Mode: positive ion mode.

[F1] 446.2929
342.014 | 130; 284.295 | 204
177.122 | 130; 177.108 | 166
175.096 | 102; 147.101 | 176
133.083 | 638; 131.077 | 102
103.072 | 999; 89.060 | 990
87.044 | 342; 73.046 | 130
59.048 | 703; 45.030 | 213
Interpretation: Low-mass fragments fit 89.060 C4H9O2+, 87.044 C4H7O2+, 59.048 C3H7O+. Possible markers: 89.060 (polyethylene glycol unit). Eluted at 1.0 min.

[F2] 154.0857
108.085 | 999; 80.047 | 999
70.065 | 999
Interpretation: Likely formula C8H11NO2 ([M+H]+, ion C8H12NO2+). Some main peaks are unassigned, so the spectrum may be mixed. Eluted at 1.1 min.

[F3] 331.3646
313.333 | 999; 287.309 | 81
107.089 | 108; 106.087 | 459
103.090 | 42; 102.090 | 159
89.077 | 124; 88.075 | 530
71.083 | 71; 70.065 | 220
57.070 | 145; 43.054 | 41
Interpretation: Low-mass fragments fit 106.087 C4H12NO2+, 88.075 C4H10NO+, 70.065 C4H8N+, 57.070 C4H9+. Possible markers: 70.065 (proline immonium). Eluted at 1.1 min.

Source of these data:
Species: Homo sapiens
Mass spectrometer: ABI Sciex 6600 TripleTOF
Material: Cultured cells
Genotype: circLARP2 knockout
Strain: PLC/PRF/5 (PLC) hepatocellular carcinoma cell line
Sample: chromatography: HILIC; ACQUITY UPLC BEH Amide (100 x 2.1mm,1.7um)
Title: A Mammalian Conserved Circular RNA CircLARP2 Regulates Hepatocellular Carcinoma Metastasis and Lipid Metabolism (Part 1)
